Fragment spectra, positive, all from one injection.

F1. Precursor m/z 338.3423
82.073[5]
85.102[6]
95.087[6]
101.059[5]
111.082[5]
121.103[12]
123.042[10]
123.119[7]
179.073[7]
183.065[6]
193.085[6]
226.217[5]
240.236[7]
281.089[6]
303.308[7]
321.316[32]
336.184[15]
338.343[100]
Tentative composition C22H44NO+. Elutes at 806 s.

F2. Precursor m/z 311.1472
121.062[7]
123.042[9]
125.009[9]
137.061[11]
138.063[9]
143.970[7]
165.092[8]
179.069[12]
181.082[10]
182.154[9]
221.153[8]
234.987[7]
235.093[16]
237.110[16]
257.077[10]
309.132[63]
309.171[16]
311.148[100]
Tentative composition C14H24NaO6+. A better scan would help confirm this. Elutes at 806 s.

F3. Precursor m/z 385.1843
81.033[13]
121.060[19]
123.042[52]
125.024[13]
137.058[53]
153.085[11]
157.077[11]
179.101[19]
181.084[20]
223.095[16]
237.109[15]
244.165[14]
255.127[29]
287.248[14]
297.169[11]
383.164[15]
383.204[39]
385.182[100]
Precursor loses C2H8NO4P to 244.165. Elutes at 807 s.

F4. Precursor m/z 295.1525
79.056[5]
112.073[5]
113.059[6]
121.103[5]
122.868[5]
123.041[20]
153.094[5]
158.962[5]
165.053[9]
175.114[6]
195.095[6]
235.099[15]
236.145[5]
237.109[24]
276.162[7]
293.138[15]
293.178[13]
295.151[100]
Tentative composition C14H24NaO5+. A better scan would help confirm this. Elutes at 808 s.

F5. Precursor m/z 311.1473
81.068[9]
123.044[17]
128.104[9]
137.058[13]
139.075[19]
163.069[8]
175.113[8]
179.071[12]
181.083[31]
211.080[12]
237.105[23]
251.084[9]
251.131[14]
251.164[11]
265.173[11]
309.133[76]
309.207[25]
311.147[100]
Tentative composition C14H24NaO6+. A better scan would help confirm this. Elutes at 809 s.

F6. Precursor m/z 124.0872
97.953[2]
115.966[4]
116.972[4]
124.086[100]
Tentative composition C6H10N3+. A better scan would help confirm this. Elutes at 809 s.

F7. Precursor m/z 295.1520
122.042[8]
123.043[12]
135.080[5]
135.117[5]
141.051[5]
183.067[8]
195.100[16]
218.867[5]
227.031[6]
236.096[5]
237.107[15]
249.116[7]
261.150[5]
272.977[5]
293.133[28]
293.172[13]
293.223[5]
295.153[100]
Tentative composition C14H24NaO5+. A better scan would help confirm this. Elutes at 810 s.

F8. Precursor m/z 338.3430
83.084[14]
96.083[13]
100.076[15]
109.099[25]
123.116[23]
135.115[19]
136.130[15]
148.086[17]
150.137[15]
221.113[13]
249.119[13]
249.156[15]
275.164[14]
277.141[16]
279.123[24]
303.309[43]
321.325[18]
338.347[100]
Fragments with one fitting formula: 123.116 C9H15+, 100.076 C5H10NO+. Elutes at 810 s.

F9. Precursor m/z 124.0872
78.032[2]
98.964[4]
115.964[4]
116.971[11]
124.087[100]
Tentative composition C6H10N3+. A better scan would help confirm this. Elutes at 811 s.

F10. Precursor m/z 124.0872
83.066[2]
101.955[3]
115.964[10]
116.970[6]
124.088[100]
Tentative composition C6H10N3+. A better scan would help confirm this. Elutes at 812 s.

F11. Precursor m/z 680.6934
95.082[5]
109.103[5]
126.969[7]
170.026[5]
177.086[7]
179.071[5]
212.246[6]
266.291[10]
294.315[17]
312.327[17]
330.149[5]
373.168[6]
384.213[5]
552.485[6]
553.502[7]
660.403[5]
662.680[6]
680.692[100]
Tentatively the lipid Cer 44:0;O2 (C44H89NO3, [M+H]+). Elutes at 812 s.

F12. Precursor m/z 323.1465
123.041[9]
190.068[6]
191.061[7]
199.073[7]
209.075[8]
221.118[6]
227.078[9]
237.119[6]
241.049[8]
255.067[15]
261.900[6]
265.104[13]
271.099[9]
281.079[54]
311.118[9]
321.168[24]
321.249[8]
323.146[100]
Tentative composition C15H24NaO6+. This spectrum alone may not be enough to confirm it. Elutes at 813 s.

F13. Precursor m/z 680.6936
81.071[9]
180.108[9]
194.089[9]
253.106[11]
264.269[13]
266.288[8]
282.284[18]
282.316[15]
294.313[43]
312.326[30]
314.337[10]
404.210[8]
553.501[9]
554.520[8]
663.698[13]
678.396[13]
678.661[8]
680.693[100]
Tentative composition C44H90NO3+. Elutes at 813 s.

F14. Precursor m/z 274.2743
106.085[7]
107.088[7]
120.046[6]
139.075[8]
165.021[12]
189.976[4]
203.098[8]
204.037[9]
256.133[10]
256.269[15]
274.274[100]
Tentative composition C16H36NO2+. Elutes at 815 s.

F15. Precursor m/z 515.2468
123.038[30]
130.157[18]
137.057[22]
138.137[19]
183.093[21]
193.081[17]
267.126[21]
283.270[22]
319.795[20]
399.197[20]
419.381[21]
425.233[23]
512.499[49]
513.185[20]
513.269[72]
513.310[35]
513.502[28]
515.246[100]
Tentative composition C21H35N6O9+. This spectrum alone may not be enough to confirm it. Elutes at 815 s.

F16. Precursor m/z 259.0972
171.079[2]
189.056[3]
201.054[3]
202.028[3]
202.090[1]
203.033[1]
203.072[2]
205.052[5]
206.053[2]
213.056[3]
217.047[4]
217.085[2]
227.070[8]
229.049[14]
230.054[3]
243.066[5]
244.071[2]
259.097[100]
The ion is C15H15O4+. A better scan would help confirm this. Elutes at 816 s.

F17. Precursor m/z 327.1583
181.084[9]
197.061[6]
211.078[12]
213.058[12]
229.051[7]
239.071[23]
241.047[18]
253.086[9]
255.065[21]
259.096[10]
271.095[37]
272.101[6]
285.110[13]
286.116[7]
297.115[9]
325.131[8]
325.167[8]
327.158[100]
The ion is C20H23O4+. A better scan would help confirm this. Elutes at 816 s.

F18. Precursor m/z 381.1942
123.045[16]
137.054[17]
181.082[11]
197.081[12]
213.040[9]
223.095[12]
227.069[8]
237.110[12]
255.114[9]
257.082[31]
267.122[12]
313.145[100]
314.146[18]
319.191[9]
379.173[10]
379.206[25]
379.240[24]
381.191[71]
Fragments with one fitting formula: 123.045 C7H7O2+. Elutes at 816 s.

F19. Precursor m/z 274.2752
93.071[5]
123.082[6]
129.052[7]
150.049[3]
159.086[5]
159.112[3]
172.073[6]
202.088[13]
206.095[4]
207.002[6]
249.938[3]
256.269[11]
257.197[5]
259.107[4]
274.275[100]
The ion is C16H36NO2+. A better scan would help confirm this. Elutes at 817 s.

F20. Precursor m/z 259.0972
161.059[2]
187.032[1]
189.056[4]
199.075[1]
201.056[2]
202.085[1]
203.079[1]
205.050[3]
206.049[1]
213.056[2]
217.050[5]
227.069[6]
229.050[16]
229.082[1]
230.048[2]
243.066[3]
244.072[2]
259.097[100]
C15H15O4+; most likely C15H14O4 as [M+H]+. No structure assigned. Confidence 0.88. Elutes at 817 s.
Structure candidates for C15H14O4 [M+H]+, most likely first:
- Xanthoxyletin, COc1c2c(cc3oc(=O)ccc13)OC(C)(C)C=C2 0.24
- 5-Methoxyseselin, COc1cc2c(c3oc(=O)ccc13)C=CC(C)(C)O2 0.07
- something else 0.69
Peak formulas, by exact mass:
- 199.075 = C13H11O2+
- 205.050 = C11H9O4+
- 217.050 = C12H9O4+
- 227.069 = C14H11O3+
- 229.050 = C13H9O4+
- 243.066 = C14H11O4+
- 244.072 = C14H12O4+•
- 259.097 = C15H15O4+ (precursor)

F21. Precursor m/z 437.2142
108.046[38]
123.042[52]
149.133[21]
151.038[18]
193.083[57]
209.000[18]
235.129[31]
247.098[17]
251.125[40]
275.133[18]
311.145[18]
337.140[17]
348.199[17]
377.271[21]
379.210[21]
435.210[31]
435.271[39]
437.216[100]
Tentative composition C21H34NaO8+. Elutes at 818 s.

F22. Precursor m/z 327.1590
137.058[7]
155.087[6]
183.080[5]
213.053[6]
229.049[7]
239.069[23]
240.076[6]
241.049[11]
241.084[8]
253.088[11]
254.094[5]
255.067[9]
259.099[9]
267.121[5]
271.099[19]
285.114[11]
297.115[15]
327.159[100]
The ion is C20H23O4+. A better scan would help confirm this. Elutes at 819 s.

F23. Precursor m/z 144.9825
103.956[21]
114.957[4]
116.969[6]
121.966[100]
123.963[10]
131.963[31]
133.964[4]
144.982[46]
Reads as inorganic or metal-containing ion. Confidence 0.80. Elutes at 819 s.

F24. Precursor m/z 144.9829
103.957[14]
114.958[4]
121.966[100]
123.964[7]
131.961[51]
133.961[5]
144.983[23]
Reads as inorganic or metal-containing ion. Confidence 0.80. Elutes at 820 s.

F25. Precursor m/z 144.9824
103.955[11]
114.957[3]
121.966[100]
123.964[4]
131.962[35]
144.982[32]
Reads as inorganic or metal-containing ion. Confidence 0.80. Elutes at 821 s.

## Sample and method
Mass spectrometer: maXis 4G
Study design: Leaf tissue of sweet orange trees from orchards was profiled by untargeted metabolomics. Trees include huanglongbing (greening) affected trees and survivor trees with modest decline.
Sample: method: maXis 4G LC-MS; run type: blank
Dataset: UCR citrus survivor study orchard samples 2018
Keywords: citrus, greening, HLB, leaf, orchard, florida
